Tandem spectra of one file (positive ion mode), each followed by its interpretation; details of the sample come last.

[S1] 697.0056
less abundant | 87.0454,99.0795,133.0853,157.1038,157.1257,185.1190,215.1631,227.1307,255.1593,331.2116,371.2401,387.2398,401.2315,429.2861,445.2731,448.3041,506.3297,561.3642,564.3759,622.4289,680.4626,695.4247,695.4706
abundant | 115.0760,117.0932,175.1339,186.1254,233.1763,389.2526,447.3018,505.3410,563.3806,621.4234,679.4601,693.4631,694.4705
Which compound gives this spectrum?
Fragments with one fitting formula: 117.0932 C6H13O2+, 87.0454 C4H7O2+. tR 9.1 min.

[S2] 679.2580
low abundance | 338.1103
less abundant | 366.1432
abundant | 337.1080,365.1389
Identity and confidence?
Tentative formulas, best first: C33H43O15+ 0.27; C31H44NaO15+ 0.10. tR 9.2 min.

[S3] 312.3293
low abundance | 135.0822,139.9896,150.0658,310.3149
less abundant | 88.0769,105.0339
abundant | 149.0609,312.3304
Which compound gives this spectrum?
Ion formula C20H42NO+; adduct and structure open. A better scan would help confirm this. tR 8.9 min.

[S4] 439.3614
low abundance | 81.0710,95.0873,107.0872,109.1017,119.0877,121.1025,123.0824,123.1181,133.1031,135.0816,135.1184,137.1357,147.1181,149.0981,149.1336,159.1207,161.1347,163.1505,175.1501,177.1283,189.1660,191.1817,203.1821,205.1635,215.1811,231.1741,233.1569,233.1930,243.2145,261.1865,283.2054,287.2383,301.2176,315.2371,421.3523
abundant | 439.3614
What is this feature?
C30H47O2+; most likely C30H46O2 as [M+H]+. No structure assigned. Class: Prenol lipids. A better scan would help confirm this. (p = 0.88). tR 9.1 min.
Fragment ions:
- 81.0710 C6H9+
- 95.0873 C7H11+
- 107.0872 C8H11+
- 109.1017 C8H13+
- 119.0877 C9H11+
- 121.1025 C9H13+
- 123.0824 C8H11O+
- 123.1181 C9H15+
- 133.1031 C10H13+
- 135.0816 C9H11O+
- 135.1184 C10H15+
- 147.1181 C11H15+
- 149.0981 C10H13O+
- 149.1336 C11H17+
- 161.1347 C12H17+
- 163.1505 C12H19+
- 175.1501 C13H19+
- 177.1283 C12H17O+
- 189.1660 C14H21+
- 191.1817 C14H23+
- 203.1821 C15H23+
- 215.1811 C16H23+
- 231.1741 C16H23O+
- 233.1569 C15H21O2+
- 233.1930 C16H25O+
- 243.2145 C18H27+ loss of C12H20O2
- 261.1865 C17H25O2+ loss of C13H22
- 283.2054 C20H27O+ loss of C10H20O
- 287.2383 C20H31O+ loss of C10H16O
- 301.2176 C20H29O2+ loss of C10H18
- 315.2371 C21H31O2+ loss of C9H16
- 421.3523 C30H45O+ loss of H2O
- 439.3614 precursor
Ranked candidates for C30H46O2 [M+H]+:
- CC1(CO)CCC2(C)CCC3(C)C(=CC(=O)C4C5(C)CC=CC(C)(C)C5CCC43C)C2C1, p=6%
- CC1CCC2(C)CCC3(C)C(=CC(=O)C4C5(C)CCC(=O)C(C)(C)C5CCC43C)C2C1C, p=5%
- Olean-12-ene-3,11-dione, CC1(C)CCC2(C)CCC3(C)C(=CC(=O)C4C5(C)CCC(=O)C(C)(C)C5CCC43C)C2C1, p=5%
- other, p=84%

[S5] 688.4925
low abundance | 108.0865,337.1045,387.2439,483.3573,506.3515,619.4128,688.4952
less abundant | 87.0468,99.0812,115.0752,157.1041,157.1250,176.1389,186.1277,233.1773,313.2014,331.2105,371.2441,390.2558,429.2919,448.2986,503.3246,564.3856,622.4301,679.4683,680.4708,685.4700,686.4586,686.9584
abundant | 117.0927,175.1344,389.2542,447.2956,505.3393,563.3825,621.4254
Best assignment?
Ion formula probably C37H70NO10+. Another ion of the same compound would help confirm this. (p = 0.60). tR 9.0 min.
Fragment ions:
- 99.0812 C6H11O+
- 115.0752 C6H11O2+
- 117.0927 C6H13O2+
- 175.1344 C9H19O3+
- 186.1277 C13H16N+
- 233.1773 C12H25O4+
- 313.2014 C17H29O5+
- 371.2441 C20H35O6+
- 387.2439 C20H35O7+
- 389.2542 C20H37O7+
- 447.2956 C23H43O8+
- 483.3573 C24H51O9+
- 503.3246 C26H47O9+ loss of C11H23NO
- 505.3393 C26H49O9+ loss of C11H21NO
- 563.3825 C29H55O10+ loss of C8H15N
- 688.4952 precursor

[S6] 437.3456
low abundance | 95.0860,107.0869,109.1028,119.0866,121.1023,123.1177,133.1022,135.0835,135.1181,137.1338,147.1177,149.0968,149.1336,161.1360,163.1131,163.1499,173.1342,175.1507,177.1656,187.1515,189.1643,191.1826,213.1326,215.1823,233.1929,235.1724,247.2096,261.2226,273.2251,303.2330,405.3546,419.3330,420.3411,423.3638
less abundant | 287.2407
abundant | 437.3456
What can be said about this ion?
Ion formula C30H45O2+; adduct and structure open. A better scan would help confirm this. (p = 0.96). tR 8.9 min.
Fragment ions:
- 95.0860 C7H11+
- 107.0869 C8H11+
- 109.1028 C8H13+
- 119.0866 C9H11+
- 121.1023 C9H13+
- 123.1177 C9H15+
- 133.1022 C10H13+
- 135.1181 C10H15+
- 137.1338 C10H17+
- 147.1177 C11H15+
- 149.0968 C10H13O+
- 149.1336 C11H17+
- 163.1131 C11H15O+
- 163.1499 C12H19+
- 173.1342 C13H17+
- 175.1507 C13H19+
- 177.1656 C13H21+
- 189.1643 C14H21+
- 191.1826 C14H23+
- 215.1823 C16H23+
- 233.1929 C16H25O+
- 235.1724 C15H23O2+
- 247.2096 C17H27O+ loss of C13H18O
- 261.2226 C18H29O+ loss of C12H16O
- 273.2251 C19H29O+ loss of C11H16O
- 287.2407 C20H31O+ loss of C10H14O
- 303.2330 C20H31O2+ loss of C10H14
- 419.3330 C30H43O+ loss of H2O
- 437.3456 precursor
Ranked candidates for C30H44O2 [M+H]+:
- CC1CCC2(C)CCC3(C)C(=CC(=O)C4C5(C)C=CC(=O)C(C)(C)C5CCC43C)C2C1C (in silico), p=10%
- CC1(C)CCC2(C)CCC3(C)C(=CC(=O)C4C5(C)C=CC(=O)C(C)(C)C5CCC43C)C2C1 (in silico), p=9%
- other, p=81%

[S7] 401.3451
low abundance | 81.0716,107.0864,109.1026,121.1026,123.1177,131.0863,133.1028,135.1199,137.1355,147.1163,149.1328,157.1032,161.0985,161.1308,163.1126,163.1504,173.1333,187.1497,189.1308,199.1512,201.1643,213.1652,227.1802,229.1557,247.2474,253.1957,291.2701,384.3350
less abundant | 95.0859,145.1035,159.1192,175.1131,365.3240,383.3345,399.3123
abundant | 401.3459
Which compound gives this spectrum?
C27H45O2+; most likely C27H44O2 as [M+H]+. No structure assigned. Class: Steroids and steroid derivatives. A better scan would help confirm this. (p = 0.79). tR 9.0 min.
Fragment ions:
- 81.0716 C6H9+
- 95.0859 C7H11+
- 107.0864 C8H11+
- 109.1026 C8H13+
- 121.1026 C9H13+
- 123.1177 C9H15+
- 131.0863 C10H11+
- 133.1028 C10H13+
- 145.1035 C11H13+
- 147.1163 C11H15+
- 149.1328 C11H17+
- 157.1032 C12H13+
- 159.1192 C12H15+
- 161.0985 C11H13O+
- 163.1126 C11H15O+
- 163.1504 C12H19+
- 173.1333 C13H17+
- 175.1131 C12H15O+
- 187.1497 C14H19+
- 199.1512 C15H19+
- 201.1643 C15H21+
- 213.1652 C16H21+ loss of C11H24O2
- 227.1802 C17H23+ loss of C10H22O2
- 291.2701 C20H35O+ loss of C7H10O
- 365.3240 C27H41+ loss of 2 H2O
- 383.3345 C27H43O+ loss of H2O
- 401.3459 precursor
Ranked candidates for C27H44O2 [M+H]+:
- 7-Oxocholesterol, CC(C)CCCC(C)C1CCC2C3C(=O)C=C4CC(O)CCC4(C)C3CCC12C, p=37%
- 5.alpha.Cholest-7-ene-3.beta.ol-6-one, CC(C)CCCC(C)C1CCC2C3=CC(=O)C4CC(O)CCC4(C)C3CCC21C, p=7%
- C=C1CCC(O)CC1=CC=C1CC(O)CC2(C)C1CCC2C(C)CCCC(C)C, p=6%
- CC(C)CCCC(C)C1CCC2C3=C(C(=O)CC21C)C1(C)CCC(O)CC1CC3, p=5%
- Colestolone, CC(C)CCCC(C)C1CC(=O)C2=C3CCC4CC(O)CCC4(C)C3CCC21C, p=5%
- other, p=40%

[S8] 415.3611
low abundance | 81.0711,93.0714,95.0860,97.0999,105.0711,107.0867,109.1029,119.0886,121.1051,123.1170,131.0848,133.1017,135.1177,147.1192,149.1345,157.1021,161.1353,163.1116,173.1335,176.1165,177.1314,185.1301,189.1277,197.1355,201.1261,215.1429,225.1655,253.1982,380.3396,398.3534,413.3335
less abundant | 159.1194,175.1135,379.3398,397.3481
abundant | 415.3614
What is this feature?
C28H47O2+; most likely C28H46O2 as [M+H]+. No structure assigned. Class: Steroids and steroid derivatives. (p = 0.82). tR 9.2 min.
Fragment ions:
- 81.0711 C6H9+
- 93.0714 C7H9+
- 95.0860 C7H11+
- 97.0999 C7H13+
- 105.0711 C8H9+
- 107.0867 C8H11+
- 109.1029 C8H13+
- 123.1170 C9H15+
- 131.0848 C10H11+
- 133.1017 C10H13+
- 135.1177 C10H15+
- 147.1192 C11H15+
- 149.1345 C11H17+
- 157.1021 C12H13+
- 159.1194 C12H15+
- 163.1116 C11H15O+
- 173.1335 C13H17+
- 175.1135 C12H15O+
- 189.1277 C13H17O+
- 197.1355 C15H17+
- 201.1261 C14H17O+
- 215.1429 C15H19O+
- 225.1655 C17H21+ loss of C11H26O2
- 379.3398 C28H43+ loss of 2 H2O
- 397.3481 C28H45O+ loss of H2O
- 415.3614 precursor
Ranked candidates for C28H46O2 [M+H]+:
- CC(C)C(C)CCC(C)C1CCC2C3C(C=O)=C4CC(O)CCC4(C)C3CCC12C, p=17%
- 7-Ketocampesterol, CC(C)C(C)CCC(C)C1CCC2C3C(=O)C=C4CC(O)CCC4(C)C3CCC12C, p=12%
- CCC(CCCC1CCC2C3C(=O)C=C4CC(O)CCC4(C)C3CCC12C)C(C)C, p=3%
- other, p=68%

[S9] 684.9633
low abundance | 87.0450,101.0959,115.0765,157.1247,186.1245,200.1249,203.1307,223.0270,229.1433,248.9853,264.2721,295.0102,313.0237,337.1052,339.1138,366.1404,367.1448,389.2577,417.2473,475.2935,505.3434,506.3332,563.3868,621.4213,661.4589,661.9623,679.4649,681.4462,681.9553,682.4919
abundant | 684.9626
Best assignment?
Fragments with one fitting formula: 157.1247 C9H17O2+, 87.0450 C4H7O2+. tR 9.2 min.

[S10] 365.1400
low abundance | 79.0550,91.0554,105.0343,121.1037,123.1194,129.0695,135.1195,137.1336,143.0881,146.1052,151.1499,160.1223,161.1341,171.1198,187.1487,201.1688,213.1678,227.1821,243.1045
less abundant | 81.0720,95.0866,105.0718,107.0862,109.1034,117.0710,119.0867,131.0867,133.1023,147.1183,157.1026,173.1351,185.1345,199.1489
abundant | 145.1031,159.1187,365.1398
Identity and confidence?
Ion formula probably C22H21O5+. (p = 0.64). tR 8.7 min.
Fragment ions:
- 79.0550 C6H7+
- 81.0720 C6H9+
- 91.0554 C7H7+
- 95.0866 C7H11+
- 105.0343 C7H5O+
- 105.0718 C8H9+
- 107.0862 C8H11+
- 109.1034 C8H13+
- 117.0710 C9H9+
- 119.0867 C9H11+
- 121.1037 C9H13+
- 129.0695 C10H9+
- 131.0867 C10H11+
- 133.1023 C10H13+
- 143.0881 C11H11+
- 145.1031 C11H13+
- 147.1183 C11H15+
- 157.1026 C12H13+
- 159.1187 C12H15+
- 185.1345 C14H17+ loss of C8H4O5
- 243.1045 C15H15O3+ loss of C7H6O2
- 365.1398 precursor

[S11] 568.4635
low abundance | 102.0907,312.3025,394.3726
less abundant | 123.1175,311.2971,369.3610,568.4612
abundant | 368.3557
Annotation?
C33H62NO6+; most likely C33H61NO6 as [M+H]+. No structure assigned. (p = 0.88). tR 8.7 min.
Fragment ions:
- 102.0907 C5H12NO+
- 123.1175 C9H15+
- 311.2971 C20H39O2+
- 368.3557 C23H46NO2+
- 394.3726 C25H48NO2+ loss of C8H14O4
- 568.4612 precursor
Ranked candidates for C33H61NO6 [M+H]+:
- CCCCCCCCCCCCCCCCCC(=O)OCCN1C(C)(C)CC(OC(=O)CCC(=O)O)CC1(C)C (in silico), p=22%
- other, p=78%

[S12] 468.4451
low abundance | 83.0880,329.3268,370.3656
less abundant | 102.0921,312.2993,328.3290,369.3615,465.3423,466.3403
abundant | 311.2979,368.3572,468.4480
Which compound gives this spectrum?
[M+H]+ of C29H57NO3; a weak lead is CCCCCCCCCCCCCCCCCC(=O)OCCN1C(C)(C)CC(O)CC1(C)C or something close to it. (p = 0.67). tR 8.7 min.
Fragment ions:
- 102.0921 C5H12NO+
- 311.2979 C20H39O2+ loss of C9H19NO
- 368.3572 C23H46NO2+ loss of C6H12O
- 468.4480 precursor
Ranked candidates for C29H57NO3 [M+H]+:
- CCCCCCCCCCCCCCCCCC(=O)OCCN1C(C)(C)CC(O)CC1(C)C, p=67%
- other, p=33%

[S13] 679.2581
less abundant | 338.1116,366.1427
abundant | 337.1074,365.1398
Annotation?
Tentative formulas, best first: C33H43O15+ 0.39; C31H44NaO15+ 0.12; C28H43N2O17+ 0.09. tR 8.6 min.

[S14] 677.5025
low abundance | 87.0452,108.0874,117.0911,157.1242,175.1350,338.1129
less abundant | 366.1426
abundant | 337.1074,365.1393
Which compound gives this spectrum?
Ion formula probably C37H70N2NaO7+. A better scan would help confirm this. tR 9.1 min.

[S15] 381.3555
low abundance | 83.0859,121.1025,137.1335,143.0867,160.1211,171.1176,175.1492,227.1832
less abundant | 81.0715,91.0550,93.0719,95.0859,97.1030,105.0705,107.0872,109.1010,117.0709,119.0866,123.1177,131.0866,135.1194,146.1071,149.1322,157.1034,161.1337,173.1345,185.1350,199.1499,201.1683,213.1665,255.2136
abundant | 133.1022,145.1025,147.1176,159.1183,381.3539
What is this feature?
C28H45+; most likely C28H48O2 as [M+H-2H2O]+. No structure assigned. (p = 0.72). tR 9.0 min.
Fragment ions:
- 81.0715 C6H9+
- 83.0859 C6H11+
- 91.0550 C7H7+
- 93.0719 C7H9+
- 95.0859 C7H11+
- 97.1030 C7H13+
- 105.0705 C8H9+
- 107.0872 C8H11+
- 109.1010 C8H13+
- 117.0709 C9H9+
- 119.0866 C9H11+
- 121.1025 C9H13+
- 123.1177 C9H15+
- 131.0866 C10H11+
- 133.1022 C10H13+
- 135.1194 C10H15+
- 137.1335 C10H17+
- 143.0867 C11H11+
- 145.1025 C11H13+
- 147.1176 C11H15+
- 149.1322 C11H17+
- 157.1034 C12H13+
- 159.1183 C12H15+
- 161.1337 C12H17+
- 171.1176 C13H15+
- 173.1345 C13H17+
- 175.1492 C13H19+
- 185.1350 C14H17+ loss of C14H28
- 199.1499 C15H19+ loss of C13H26
- 213.1665 C16H21+ loss of C12H24
- 227.1832 C17H23+ loss of C11H22
- 255.2136 C19H27+ loss of C9H18
- 381.3539 precursor

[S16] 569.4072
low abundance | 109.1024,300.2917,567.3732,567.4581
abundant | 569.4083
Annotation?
Ion formula probably C30H58NaO8+. Another ion of the same compound would help confirm this. tR 8.6 min.

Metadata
Organism: Homo sapiens
Instrument: maXis
Preparation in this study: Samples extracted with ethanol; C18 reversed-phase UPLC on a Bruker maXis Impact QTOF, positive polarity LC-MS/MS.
Method: C18 RP-UPLC maXis Impact positive mode
Material: oral cavity swab
Clinical group: healthy late preterm infant
Keywords: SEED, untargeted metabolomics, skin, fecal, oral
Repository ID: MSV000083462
